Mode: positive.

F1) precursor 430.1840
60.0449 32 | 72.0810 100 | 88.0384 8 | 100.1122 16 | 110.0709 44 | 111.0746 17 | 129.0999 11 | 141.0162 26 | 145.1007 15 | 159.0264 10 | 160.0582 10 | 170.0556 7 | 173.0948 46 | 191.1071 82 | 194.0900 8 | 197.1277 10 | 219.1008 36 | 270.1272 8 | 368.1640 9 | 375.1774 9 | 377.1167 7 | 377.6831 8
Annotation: By mass alone: 170.0556 C6H8N3O3+, 145.1007 C11H13+, 110.0709 C5H8N3+, 100.1122 C6H14N+, 88.0384 C3H6NO2+, 72.0810 C4H10N+, 60.0449 C2H6NO+. No formula scored well. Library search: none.

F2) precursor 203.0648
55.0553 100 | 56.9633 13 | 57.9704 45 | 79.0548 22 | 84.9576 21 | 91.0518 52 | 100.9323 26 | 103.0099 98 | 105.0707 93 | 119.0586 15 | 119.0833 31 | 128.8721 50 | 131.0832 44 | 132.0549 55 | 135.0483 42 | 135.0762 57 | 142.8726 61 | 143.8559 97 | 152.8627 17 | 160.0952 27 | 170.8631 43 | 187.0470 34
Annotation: By mass alone: 132.0549 C7H6N3+. No formula scored well. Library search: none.

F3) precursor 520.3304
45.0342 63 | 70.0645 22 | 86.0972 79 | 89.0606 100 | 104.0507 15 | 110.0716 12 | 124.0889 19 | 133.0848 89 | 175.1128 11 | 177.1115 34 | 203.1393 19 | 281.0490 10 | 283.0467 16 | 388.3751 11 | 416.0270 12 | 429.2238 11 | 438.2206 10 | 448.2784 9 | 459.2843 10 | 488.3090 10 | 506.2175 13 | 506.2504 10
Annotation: Best ion formula, uncertain: C22H50NO12+. Likely class: Organooxygen compounds.
Peak assignments: 45.0342 C2H5O+ | 89.0606 C4H9O2+ | 133.0848 C6H13O3+ | 177.1115 C8H17O4+

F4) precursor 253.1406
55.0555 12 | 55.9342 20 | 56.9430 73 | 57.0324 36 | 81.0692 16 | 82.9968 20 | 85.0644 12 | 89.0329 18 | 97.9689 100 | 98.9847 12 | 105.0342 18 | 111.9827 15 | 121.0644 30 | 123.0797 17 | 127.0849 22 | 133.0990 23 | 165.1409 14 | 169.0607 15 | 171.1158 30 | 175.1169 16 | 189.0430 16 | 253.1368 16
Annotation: By mass alone: 81.0692 C6H9+. No formula scored well. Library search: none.

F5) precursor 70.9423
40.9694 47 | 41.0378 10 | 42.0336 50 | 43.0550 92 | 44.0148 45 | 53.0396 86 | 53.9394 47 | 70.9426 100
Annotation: Reads as inorganic or metal-containing ion. This scan alone may not settle the call.

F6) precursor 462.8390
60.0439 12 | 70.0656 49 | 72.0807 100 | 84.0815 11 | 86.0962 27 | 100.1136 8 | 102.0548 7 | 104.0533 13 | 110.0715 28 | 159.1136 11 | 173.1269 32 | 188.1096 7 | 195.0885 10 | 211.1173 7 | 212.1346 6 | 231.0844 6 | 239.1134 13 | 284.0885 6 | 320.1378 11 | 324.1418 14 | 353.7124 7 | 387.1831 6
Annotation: By mass alone: 102.0548 C4H8NO2+, 86.0962 C5H12N+, 72.0807 C4H10N+, 70.0656 C4H8N+, 60.0439 C2H6NO+. No formula scored well. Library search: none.

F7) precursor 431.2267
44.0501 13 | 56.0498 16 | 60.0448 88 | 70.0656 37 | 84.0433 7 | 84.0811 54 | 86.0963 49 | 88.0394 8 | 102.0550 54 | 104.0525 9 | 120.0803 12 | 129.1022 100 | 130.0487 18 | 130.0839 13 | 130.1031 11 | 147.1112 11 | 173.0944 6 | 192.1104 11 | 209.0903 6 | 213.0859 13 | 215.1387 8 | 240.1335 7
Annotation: By mass alone: 129.1022 C6H13N2O+, 120.0803 C8H10N+, 102.0550 C4H8NO2+, 88.0394 C3H6NO2+, 86.0963 C5H12N+, 84.0811 C5H10N+, 70.0656 C4H8N+, 60.0448 C2H6NO+, 56.0498 C3H6N+, 44.0501 C2H6N+. No formula scored well. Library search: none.

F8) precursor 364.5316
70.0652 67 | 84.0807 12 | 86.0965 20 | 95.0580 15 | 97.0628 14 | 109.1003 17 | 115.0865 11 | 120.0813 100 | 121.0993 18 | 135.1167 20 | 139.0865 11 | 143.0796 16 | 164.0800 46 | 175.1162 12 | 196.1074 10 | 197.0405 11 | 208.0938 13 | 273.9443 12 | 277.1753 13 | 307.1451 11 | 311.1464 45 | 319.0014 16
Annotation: By mass alone: 139.0865 C7H11N2O+, 135.1167 C10H15+, 120.0813 C8H10N+, 115.0865 C5H11N2O+, 109.1003 C8H13+, 86.0965 C5H12N+, 84.0807 C5H10N+, 70.0652 C4H8N+. No formula scored well. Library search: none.

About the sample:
Species: Homo sapiens
Mass spectrometer: 6545 Q-TOF LC/MS
Project: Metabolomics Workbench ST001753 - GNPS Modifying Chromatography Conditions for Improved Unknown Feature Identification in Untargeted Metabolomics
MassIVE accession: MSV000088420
